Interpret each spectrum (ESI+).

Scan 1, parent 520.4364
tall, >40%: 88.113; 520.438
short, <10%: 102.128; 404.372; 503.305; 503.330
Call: Low-mass fragments fit 102.128 C6H16N+, 88.113 C5H14N+. It comes off at 5.0 min.

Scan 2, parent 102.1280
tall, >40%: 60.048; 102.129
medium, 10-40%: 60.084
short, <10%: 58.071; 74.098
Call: Best ion formula, uncertain: C6H16N+. It comes off at 5.1 min.

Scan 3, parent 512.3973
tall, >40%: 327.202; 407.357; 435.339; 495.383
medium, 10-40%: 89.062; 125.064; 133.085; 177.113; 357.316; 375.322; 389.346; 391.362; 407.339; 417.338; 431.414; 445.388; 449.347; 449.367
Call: Best ion formula, uncertain: C29H54NO6+. This scan alone may not settle the call. It comes off at 5.0 min.

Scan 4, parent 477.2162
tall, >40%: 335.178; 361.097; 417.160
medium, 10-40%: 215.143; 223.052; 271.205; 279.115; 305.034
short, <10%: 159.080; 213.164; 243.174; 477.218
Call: Candidate ion formulas, none certain: C29H34O4P+, score 0.70. The first would be C29H33O4P as [M+H]+. Under C29H34O4P+: fragment formulas: 417.160 C26H26O3P+, 361.097 C22H18O3P+, 305.034 C18H10O3P+, 271.205 C19H27O+, 243.174 C17H23O+, 223.052 C11H12O3P+, 215.143 C15H19O+, 213.164 C16H21+. It comes off at 4.6 min.

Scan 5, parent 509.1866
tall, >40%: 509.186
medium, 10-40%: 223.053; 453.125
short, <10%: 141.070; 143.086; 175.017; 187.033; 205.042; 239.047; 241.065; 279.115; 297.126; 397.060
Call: Likely metal adduct ion. (p = 0.66). It comes off at 4.7 min.

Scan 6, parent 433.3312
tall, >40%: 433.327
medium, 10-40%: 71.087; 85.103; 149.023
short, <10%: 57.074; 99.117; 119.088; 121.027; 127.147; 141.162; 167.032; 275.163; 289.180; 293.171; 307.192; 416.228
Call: Low-mass fragments fit 127.147 C9H19+, 85.103 C6H13+. It comes off at 5.0 min.

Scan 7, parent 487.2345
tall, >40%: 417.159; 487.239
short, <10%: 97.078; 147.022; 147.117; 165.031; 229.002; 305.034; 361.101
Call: C24H41O6P2+; most likely C24H40O6P2 as [M+H]+. No structure assigned. (p = 0.78). It comes off at 5.1 min.
Peak assignments: 487.239: precursor; 417.159: C19H31O6P2+ (C5H10 lost); 305.034: C11H15O6P2+
Structure candidates for C24H40O6P2 [M+H]+, most likely first: CC(C)(C)COP1OCC2(CO1)COP(Oc1ccc(C(C)(C)C)cc1C(C)(C)C)OC2 (in silico) 20%; none of these 80%

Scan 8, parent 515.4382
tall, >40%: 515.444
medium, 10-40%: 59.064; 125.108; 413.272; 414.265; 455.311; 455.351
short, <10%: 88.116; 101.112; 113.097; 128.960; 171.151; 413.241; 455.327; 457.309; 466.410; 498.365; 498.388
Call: Low-mass fragments fit 125.108 C7H13N2+, 113.097 C7H13O+. It comes off at 5.1 min.

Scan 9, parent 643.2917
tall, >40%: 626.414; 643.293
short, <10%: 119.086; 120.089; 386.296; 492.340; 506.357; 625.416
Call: Composition C33H50NaO7P2+; not identified further. Another ion of the same compound would help confirm this. It comes off at 4.6 min.

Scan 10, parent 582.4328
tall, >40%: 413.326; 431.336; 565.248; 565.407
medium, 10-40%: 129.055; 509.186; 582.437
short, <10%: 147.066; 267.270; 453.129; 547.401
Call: Best ion formula, uncertain: C33H60NO7+. (p = 0.64). It comes off at 4.7 min.
Peak assignments: 582.437: precursor; 565.407: C33H57O7+ (NH3 lost); 547.401: C33H55O6+ (H2O + NH3 lost); 431.336: C24H47O6+; 413.326: C24H45O5+; 267.270: C18H35O+; 129.055: C6H9O3+

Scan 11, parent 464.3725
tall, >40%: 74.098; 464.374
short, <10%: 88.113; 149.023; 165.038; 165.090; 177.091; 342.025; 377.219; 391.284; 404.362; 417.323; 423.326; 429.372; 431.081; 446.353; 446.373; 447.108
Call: Best ion formula, uncertain: C28H50NO4+. This scan alone may not settle the call. It comes off at 5.0 min.

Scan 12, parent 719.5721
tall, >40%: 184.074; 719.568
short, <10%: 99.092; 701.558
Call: C39H80N2O7P+; most likely C39H79N2O7P as [M+H]+. No structure assigned. (p = 0.97). It comes off at 4.7 min.
Peak assignments: 719.568: precursor; 701.558: C39H78N2O6P+ (H2O lost); 184.074: C5H15NO4P+

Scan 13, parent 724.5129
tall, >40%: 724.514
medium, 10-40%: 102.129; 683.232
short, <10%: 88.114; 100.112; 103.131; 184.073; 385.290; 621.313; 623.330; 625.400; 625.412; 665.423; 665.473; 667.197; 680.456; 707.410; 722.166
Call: Low-mass fragments fit 102.129 C6H16N+, 100.112 C6H14N+. It comes off at 5.0 min.

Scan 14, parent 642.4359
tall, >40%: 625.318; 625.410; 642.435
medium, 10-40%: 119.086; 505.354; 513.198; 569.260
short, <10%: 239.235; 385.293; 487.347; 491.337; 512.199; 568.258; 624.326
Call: Mass differences fit NH3 to 625.410. Low-mass fragments fit 119.086 C9H11+. It comes off at 4.6 min.

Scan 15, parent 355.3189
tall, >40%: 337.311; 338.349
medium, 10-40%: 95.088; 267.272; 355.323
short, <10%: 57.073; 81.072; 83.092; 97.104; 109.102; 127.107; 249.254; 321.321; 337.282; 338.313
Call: Best ion formula, uncertain: C22H43O3+. Another ion of the same compound would help confirm this. (p = 0.72). It comes off at 4.7 min.
Peak assignments: 355.323: precursor; 337.311: C22H41O2+ (H2O lost); 109.102: C8H13+

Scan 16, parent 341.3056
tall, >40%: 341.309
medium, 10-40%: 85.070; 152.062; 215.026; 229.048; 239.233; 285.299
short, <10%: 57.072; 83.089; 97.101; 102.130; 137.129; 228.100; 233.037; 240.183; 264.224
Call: Best ion formula, uncertain: C21H41O3+. This scan alone may not settle the call. It comes off at 4.6 min.

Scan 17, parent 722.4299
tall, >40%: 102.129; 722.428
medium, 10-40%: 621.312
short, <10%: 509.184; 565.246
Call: Low-mass fragments fit 102.129 C6H16N+. Candidate ion formulas, none certain: C35H64NO14+, score 0.21. It comes off at 4.6 min.

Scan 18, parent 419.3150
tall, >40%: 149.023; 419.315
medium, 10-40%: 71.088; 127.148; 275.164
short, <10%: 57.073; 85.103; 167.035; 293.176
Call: Likely Diisononyl phthalate, CC(C)CCCCCCOC(=O)c1ccccc1C(=O)OCCCCCCC(C)C or a close isomer (C26H42O4, [M+H]+). (p = 0.76). It comes off at 4.9 min.
Peak assignments: 419.315: precursor; 293.176: C17H25O4+; 275.164: C17H23O3+; 149.023: C8H5O3+; 127.148: C9H19+
Structure candidates for C26H42O4 [M+H]+, most likely first: Diisononyl phthalate, CC(C)CCCCCCOC(=O)c1ccccc1C(=O)OCCCCCCC(C)C 76%; Bis(3,5,5-trimethylhexyl) phthalate, CC(CCOC(=O)c1ccccc1C(=O)OCCC(C)CC(C)(C)C)CC(C)(C)C 8%; none of these 16%

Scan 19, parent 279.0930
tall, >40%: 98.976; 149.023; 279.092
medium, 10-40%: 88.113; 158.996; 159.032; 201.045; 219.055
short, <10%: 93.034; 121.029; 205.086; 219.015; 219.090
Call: Composition C18H16OP+; not identified further. Some main peaks are unassigned, so the spectrum may be mixed. It comes off at 5.1 min.

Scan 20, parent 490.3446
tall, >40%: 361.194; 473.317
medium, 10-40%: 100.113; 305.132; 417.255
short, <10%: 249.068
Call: Best ion formula, uncertain: C29H49NO3P+. (p = 0.64). It comes off at 4.6 min.
Peak assignments: 473.317: C29H46O3P+ (NH3 lost); 417.255: C25H38O3P+ (C4H11N lost); 361.194: C21H30O3P+; 305.132: C17H22O3P+

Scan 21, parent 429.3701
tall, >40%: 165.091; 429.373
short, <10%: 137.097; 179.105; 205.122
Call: C29H49O2+; most likely C29H48O2 as [M+H]+. No structure assigned. (p = 0.83). It comes off at 4.9 min.
Peak assignments: 429.373: precursor; 205.122: C13H17O2+; 165.091: C10H13O2+
Structure candidates for C29H48O2 [M+H]+, most likely first: Cc1c(C)c2c(c(C)c1O)CCC(C)(C=CCC(C)CCCC(C)CCCC(C)C)O2 19%; Cc1c(C)c2c(c(C)c1O)CCC(C)(CCCC(C)CCCC(C)CCC1CC1C)O2 5%; C=C(C)C(CCC(C)CCCC(C)C)CCC1(C)CCc2c(C)c(O)c(C)c(C)c2O1 4%; CCCCCCCCCCCCCC=CCC1(C)CCc2c(C)c(O)c(C)c(C)c2O1 3%; none of these 69%

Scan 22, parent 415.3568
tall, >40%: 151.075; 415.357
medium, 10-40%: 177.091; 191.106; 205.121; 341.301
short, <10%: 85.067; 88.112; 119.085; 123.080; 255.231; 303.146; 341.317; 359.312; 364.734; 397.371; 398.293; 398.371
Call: Composition C28H47O2+; not identified further. This scan alone may not settle the call. (p = 0.95). It comes off at 5.0 min.
Peak assignments: 415.357: precursor; 255.231: C16H31O2+; 191.106: C12H15O2+; 177.091: C11H13O2+; 151.075: C9H11O2+; 123.080: C8H11O+; 119.085: C9H11+
Structure candidates for C28H46O2 [M+H]+, most likely first: CC(C)=CCCC(C)CCCC(C)CCCC1(C)CCc2cc(O)c(C)c(C)c2O1 12%; CC(C)=CCCC(C)CCCC(C)CCCC1(C)CCc2c(C)c(O)cc(C)c2O1 6%; none of these 82%

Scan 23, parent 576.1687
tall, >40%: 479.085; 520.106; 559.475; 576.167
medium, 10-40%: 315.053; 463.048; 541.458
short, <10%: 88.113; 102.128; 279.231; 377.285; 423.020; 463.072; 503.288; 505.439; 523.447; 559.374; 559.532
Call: Mass differences fit C4H8 to 520.106. Low-mass fragments fit 102.128 C6H16N+, 88.113 C5H14N+. It comes off at 4.6 min.

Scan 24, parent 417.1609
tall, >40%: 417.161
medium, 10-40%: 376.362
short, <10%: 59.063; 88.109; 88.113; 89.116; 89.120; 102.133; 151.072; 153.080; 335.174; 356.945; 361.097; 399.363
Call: Best ion formula, uncertain: C19H31O6P2+. This scan alone may not settle the call. It comes off at 4.9 min.

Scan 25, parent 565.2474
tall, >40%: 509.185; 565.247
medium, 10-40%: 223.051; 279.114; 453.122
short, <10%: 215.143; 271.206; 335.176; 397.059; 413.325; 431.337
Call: Best ion formula, uncertain: C29H43O7P2+. (p = 0.58). It comes off at 4.6 min.
Peak assignments: 565.247: precursor; 509.185: C25H35O7P2+ (C4H8 lost); 453.122: C21H27O7P2+; 397.059: C17H19O7P2+; 271.206: C19H27O+; 215.143: C15H19O+

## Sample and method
Species: Homo sapiens
Study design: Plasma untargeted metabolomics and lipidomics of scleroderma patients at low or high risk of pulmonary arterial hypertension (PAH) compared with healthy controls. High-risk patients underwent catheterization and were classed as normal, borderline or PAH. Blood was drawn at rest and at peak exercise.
Clinical group: healthy control
Material: plasma
Treatment: peak exercise
Method: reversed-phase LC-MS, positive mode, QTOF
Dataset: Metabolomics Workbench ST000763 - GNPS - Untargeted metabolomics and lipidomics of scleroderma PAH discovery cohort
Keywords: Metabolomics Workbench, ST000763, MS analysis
